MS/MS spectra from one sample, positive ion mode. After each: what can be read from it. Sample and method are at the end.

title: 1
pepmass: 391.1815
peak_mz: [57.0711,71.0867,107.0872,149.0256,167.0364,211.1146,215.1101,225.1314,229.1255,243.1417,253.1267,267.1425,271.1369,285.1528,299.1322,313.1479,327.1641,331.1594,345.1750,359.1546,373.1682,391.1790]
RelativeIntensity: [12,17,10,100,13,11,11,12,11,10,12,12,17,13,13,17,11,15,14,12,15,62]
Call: Neutral losses: CH4O to 359.1546, CH2O2 to 345.1750, C2H4O2 to 331.1594. Formula candidates: C21H25F2N2O3+ (67% of fragment height). The first would be C21H24F2N2O3 as [M+H]+. Assuming C21H25F2N2O3+: fragments: 359.1546 C20H21F2N2O2+, 107.0872 C5H12FO+. Elutes at 8.3 min.

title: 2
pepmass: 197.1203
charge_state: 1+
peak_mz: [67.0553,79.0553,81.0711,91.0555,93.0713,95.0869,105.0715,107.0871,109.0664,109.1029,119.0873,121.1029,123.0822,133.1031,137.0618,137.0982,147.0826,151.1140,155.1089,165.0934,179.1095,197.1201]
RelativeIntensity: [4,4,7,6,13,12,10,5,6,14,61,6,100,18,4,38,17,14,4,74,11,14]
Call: Neutral losses: CH4O to 165.0934, CH2O2 to 151.1140, C2H4O2 to 137.0982, CH2O2 + H2O to 133.1031. Elutes at 8.2 min.

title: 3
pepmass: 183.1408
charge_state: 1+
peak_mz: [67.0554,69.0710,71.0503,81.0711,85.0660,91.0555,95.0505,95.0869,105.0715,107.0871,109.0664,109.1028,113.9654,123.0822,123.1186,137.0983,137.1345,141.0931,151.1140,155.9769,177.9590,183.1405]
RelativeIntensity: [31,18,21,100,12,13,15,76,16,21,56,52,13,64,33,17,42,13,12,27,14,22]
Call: Neutral losses: C3H6 to 141.0931, CH2O2 to 137.1345, C2H6O to 137.0983, C2H4O2 to 123.1186. Elutes at 8.2 min.

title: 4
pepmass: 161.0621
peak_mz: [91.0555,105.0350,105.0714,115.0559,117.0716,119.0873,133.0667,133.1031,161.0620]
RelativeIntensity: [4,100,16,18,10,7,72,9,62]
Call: Neutral losses: CO to 133.0667, CO2 to 117.0716, CH2O2 to 115.0559. Elutes at 8.2 min.

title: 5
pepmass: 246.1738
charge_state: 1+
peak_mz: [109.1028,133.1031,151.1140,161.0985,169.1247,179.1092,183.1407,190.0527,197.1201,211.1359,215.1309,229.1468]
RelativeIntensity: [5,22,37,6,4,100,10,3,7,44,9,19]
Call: Neutral losses: NH3 to 229.1468, H2O + NH3 to 211.1359. Elutes at 8.2 min.

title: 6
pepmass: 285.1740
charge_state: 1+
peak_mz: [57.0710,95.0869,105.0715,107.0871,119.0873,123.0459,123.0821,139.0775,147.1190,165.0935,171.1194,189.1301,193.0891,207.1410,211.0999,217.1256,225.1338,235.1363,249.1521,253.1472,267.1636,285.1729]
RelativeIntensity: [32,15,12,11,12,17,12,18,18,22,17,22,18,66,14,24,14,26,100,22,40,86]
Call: Neutral losses: H2O to 267.1636, CH4O to 253.1472, 2 H2O to 249.1521. Elutes at 8.5 min.

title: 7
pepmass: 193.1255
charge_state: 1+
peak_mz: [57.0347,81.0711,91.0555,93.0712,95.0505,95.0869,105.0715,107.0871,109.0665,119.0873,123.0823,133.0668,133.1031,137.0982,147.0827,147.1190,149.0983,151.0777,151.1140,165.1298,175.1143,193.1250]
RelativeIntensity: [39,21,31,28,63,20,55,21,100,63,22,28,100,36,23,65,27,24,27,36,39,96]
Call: Ion formula probably C9H21O2S+. The call may need more than this one scan. Elutes at 8.4 min.

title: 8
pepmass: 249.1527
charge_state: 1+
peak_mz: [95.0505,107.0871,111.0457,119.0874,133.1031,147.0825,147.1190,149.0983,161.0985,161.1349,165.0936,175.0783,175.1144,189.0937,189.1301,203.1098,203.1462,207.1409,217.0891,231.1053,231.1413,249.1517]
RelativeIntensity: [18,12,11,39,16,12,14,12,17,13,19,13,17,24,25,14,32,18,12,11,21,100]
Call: Neutral losses: H2O to 231.1413, C2H2O to 207.1409, CH2O2 to 203.1462, C2H6O to 203.1098. Elutes at 8.3 min.

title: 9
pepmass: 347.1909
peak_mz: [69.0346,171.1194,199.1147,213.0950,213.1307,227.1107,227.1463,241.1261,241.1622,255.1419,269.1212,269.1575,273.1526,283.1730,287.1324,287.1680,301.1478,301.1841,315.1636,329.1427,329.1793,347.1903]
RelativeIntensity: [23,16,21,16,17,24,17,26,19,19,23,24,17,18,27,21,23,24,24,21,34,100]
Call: Probably not a sample metabolite as such: calcium adduct ion, CaC16H34NO2Cl+. Elutes at 8.3 min.

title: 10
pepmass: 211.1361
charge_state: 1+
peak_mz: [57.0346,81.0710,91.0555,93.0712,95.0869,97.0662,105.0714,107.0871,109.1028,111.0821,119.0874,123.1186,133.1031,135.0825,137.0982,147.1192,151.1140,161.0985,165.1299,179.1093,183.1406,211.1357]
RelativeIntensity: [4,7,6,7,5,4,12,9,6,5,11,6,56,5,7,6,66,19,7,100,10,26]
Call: Neutral losses: CH4O to 179.1093, C2H4O2 to 151.1140. Elutes at 8.2 min.

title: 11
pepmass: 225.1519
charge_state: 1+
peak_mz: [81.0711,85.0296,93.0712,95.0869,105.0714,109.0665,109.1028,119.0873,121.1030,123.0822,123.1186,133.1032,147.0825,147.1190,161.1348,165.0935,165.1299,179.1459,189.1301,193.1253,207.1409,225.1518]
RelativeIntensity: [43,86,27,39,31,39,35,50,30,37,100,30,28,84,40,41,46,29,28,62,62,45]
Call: Neutral losses: H2O to 207.1409, CH4O to 193.1253, C2H4O2 to 165.1299, CH2O2 + H2O to 161.1348. Elutes at 8.2 min.

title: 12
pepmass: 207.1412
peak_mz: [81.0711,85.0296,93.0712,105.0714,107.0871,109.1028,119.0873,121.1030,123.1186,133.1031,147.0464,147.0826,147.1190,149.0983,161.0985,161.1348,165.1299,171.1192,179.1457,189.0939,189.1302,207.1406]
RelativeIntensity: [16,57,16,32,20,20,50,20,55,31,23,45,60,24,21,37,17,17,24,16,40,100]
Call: Neutral losses: H2O to 189.1302, CO to 179.1457, CH2O2 to 161.1348, C2H4O2 to 147.1190. Elutes at 8.2 min.

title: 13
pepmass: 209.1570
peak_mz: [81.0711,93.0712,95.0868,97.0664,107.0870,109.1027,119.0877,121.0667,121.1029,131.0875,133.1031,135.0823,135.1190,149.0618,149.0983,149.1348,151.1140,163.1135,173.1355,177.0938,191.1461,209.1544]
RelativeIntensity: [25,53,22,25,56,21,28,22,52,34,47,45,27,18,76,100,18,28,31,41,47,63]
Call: Neutral losses: H2O to 191.1461, 2 H2O to 173.1355, C2H4O2 to 149.1348. Elutes at 8.3 min.

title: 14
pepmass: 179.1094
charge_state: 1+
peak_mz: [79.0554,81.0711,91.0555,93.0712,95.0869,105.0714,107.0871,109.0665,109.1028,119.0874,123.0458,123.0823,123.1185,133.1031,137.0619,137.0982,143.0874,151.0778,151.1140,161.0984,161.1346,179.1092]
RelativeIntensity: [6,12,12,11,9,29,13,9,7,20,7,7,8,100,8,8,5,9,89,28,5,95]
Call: Neutral losses: H2O to 161.0984, CO to 151.1140, CH2O2 to 133.1031, C2H4O2 to 119.0874. Elutes at 8.2 min.

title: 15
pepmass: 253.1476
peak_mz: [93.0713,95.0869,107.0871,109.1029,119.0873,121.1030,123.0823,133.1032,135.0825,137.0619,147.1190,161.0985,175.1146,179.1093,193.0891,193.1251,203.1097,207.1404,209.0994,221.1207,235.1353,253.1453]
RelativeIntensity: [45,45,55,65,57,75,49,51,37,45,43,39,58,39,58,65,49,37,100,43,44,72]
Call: Neutral losses: CH4O to 221.1207. Elutes at 8.3 min.

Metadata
Source given for the study: environmental samples
Sample metadata: method: laboratory 16; material: marine dissolved organic matter, PPL extract; extract: PPL solid-phase extraction
Data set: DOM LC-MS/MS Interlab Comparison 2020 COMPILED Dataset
